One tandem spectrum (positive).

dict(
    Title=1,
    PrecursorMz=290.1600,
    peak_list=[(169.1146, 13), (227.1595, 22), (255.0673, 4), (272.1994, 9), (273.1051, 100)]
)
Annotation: The ion is C13H24NO6+. A better scan would help confirm this. Some main peaks are unassigned, so the spectrum may be mixed. tR 23 s.

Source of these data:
MS platform: LTQ Velos ETD
Run type: pooled QC
Method: lipidomics LC-MS/MS positive mode
Title: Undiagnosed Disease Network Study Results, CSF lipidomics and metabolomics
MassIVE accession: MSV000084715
